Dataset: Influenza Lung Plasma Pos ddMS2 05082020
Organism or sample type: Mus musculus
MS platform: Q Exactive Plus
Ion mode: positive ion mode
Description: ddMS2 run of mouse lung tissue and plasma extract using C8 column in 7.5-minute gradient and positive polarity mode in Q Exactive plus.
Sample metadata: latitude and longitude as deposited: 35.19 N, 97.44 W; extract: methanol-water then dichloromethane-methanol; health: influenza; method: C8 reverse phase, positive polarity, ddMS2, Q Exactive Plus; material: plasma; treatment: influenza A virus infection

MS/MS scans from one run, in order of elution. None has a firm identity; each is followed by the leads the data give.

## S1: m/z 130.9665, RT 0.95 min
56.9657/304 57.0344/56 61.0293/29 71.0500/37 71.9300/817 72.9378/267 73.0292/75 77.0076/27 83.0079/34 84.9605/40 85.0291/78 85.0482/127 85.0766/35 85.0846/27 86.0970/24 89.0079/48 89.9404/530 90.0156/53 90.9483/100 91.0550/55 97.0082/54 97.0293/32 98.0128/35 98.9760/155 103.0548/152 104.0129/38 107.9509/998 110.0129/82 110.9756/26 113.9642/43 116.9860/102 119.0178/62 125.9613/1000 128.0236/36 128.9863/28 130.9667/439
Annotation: Likely inorganic or metal-containing ion.

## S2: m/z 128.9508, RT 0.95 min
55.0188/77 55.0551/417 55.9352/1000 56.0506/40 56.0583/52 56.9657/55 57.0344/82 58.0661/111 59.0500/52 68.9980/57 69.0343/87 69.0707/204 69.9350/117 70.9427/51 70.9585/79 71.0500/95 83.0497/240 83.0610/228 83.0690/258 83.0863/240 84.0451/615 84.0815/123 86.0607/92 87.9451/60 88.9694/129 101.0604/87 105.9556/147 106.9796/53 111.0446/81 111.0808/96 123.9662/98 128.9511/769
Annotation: No confident formula. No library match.

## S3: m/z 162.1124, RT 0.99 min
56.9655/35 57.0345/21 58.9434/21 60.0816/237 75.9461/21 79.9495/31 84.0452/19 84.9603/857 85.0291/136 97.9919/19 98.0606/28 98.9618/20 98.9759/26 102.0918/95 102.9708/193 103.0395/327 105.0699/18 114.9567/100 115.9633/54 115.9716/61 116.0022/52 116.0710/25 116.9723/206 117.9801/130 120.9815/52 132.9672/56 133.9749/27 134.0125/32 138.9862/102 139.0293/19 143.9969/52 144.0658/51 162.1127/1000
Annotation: The ion is C7H16NO3+.

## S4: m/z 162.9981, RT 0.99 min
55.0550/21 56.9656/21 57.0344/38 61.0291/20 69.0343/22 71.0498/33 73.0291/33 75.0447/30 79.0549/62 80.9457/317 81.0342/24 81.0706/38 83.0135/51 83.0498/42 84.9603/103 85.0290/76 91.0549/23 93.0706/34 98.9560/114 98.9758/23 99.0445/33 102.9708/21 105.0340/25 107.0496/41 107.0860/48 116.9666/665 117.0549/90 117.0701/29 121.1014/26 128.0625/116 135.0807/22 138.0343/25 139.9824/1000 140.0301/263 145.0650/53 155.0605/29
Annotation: Likely inorganic or metal-containing ion. A better scan would help confirm this.

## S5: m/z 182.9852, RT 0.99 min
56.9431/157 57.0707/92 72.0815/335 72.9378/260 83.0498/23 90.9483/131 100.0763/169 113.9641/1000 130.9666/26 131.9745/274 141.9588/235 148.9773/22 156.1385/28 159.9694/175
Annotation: Likely iron adduct ion: FeC5H7N2O2+.

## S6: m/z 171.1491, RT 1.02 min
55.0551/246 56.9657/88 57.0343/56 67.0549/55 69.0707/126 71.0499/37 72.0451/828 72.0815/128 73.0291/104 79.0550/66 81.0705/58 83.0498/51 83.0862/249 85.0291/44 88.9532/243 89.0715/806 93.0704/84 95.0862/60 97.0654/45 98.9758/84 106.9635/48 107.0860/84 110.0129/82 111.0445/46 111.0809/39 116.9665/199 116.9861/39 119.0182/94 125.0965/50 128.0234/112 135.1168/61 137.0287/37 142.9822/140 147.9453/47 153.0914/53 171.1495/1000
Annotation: Tentatively 3-Cyclohexyl-1,1-dimethylurea, CN(C)C(=O)NC1CCCCC1 (C9H18N2O, [M+H]+).
Chance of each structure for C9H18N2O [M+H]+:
  3-Cyclohexyl-1,1-dimethylurea, CN(C)C(=O)NC1CCCCC1, p=53%
  not listed, p=47%
Fragment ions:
  171.1495 C9H19N2O+ (precursor)
  125.0965 C8H13O+
  111.0809 C7H11O+
  107.0860 C8H11+
  97.0654 C6H9O+
  95.0862 C7H11+
  93.0704 C7H9+
  89.0715 C3H9N2O+
  83.0862 C6H11+
  83.0498 C5H7O+
  81.0705 C6H9+
  79.0550 C6H7+
  72.0815 C4H10N+
  72.0451 C3H6NO+
  71.0499 C4H7O+
  69.0707 C5H9+
  67.0549 C5H7+
  57.0343 C3H5O+
  55.0551 C4H7+

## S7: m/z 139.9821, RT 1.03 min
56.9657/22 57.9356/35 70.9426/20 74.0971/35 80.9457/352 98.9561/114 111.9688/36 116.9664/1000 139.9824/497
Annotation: Likely inorganic or metal-containing ion.

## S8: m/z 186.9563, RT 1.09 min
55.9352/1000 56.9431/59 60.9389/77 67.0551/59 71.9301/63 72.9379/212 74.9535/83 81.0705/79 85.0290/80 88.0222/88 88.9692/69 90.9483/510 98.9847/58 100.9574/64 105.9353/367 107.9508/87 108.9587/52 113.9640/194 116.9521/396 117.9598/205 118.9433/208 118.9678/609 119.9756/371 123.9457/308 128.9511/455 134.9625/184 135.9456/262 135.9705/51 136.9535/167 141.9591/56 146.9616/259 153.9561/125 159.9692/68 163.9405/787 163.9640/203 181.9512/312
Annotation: Likely inorganic or metal-containing ion.

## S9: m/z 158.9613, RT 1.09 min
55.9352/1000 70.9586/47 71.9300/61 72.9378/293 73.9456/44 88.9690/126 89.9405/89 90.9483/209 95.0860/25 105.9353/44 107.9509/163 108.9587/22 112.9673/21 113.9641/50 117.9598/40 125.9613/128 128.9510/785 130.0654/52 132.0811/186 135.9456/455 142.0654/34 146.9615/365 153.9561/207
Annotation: Likely inorganic or metal-containing ion.

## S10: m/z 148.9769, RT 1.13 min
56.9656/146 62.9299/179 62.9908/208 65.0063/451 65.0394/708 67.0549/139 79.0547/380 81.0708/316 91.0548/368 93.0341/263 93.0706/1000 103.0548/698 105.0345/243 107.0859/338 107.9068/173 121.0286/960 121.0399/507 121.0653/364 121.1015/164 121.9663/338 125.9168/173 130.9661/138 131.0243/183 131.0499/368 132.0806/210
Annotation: Precursor loses H2O to 130.9661, HCN to 121.9663. No confident formula. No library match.

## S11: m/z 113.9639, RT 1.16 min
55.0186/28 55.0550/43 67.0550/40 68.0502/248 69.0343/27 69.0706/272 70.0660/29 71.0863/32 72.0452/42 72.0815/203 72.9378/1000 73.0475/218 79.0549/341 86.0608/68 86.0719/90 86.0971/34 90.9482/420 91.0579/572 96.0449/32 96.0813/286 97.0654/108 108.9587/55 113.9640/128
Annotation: Likely iron adduct ion: FeC2H4NO+.

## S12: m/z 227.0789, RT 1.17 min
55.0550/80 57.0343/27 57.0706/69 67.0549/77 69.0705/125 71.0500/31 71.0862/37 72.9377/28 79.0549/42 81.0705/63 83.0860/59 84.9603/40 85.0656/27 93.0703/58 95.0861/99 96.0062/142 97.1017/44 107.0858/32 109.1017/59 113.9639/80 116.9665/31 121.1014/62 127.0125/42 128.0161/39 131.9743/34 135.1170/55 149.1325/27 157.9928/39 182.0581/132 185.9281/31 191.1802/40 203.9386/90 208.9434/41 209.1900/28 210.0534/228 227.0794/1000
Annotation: Likely Tryptophan, NC(Cc1c[nH]c2ccccc12)C(=O)O (C11H12N2O2, [M+Na]+). A better scan would help confirm this.
Chance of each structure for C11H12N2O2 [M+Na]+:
  Tryptophan, NC(Cc1c[nH]c2ccccc12)C(=O)O, p=71%
  not listed, p=29%
Fragment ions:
  227.0794 C11H12N2NaO2+ (precursor)
  210.0534 C11H9NNaO2+
  182.0581 C10H9NNaO+
  107.0858 C8H11+
  96.0062 C2H3NNaO2+
  95.0861 C7H11+
  93.0703 C7H9+
  85.0656 C5H9O+
  81.0705 C6H9+
  79.0549 C6H7+
  71.0500 C4H7O+
  69.0705 C5H9+
  67.0549 C5H7+
  57.0706 C4H9+
  57.0343 C3H5O+
  55.0550 C4H7+

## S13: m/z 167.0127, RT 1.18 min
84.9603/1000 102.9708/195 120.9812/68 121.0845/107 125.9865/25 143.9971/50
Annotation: Likely inorganic or metal-containing ion.

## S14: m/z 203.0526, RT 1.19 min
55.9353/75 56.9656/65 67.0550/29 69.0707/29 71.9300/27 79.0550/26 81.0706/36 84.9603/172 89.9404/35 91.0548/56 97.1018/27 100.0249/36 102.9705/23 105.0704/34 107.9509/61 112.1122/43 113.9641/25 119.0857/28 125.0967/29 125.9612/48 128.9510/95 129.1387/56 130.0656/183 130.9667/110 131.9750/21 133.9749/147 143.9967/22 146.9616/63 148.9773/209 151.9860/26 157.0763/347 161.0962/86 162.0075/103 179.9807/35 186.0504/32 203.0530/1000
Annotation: Ion formula probably C6H12NaO6+. This spectrum alone may not be enough to confirm it.

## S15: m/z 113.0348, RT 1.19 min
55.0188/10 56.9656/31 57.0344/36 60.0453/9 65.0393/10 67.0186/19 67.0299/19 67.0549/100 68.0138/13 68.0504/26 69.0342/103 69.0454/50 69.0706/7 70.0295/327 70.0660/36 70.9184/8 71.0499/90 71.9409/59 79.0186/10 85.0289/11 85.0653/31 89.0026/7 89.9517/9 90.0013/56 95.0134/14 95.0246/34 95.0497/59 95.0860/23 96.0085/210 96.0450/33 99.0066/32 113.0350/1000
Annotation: Tentatively Uracil, O=c1cc[nH]c(=O)[nH]1 (C4H4N2O2, [M+H]+). Likely class: Diazines.
Chance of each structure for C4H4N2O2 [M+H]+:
  Uracil, O=c1cc[nH]c(=O)[nH]1, p=54%
  not listed, p=46%
Fragment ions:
  113.0350 C4H5N2O2+ (precursor)
  96.0085 C4H2NO2+
  95.0246 C4H3N2O+
  70.0295 C3H4NO+
  69.0454 C3H5N2+
  67.0299 C3H3N2+
  57.0344 C3H5O+

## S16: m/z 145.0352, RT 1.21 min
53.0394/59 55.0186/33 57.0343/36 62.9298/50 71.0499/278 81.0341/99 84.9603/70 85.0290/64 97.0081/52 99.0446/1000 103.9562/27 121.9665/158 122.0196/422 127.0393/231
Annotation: No confident formula. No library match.
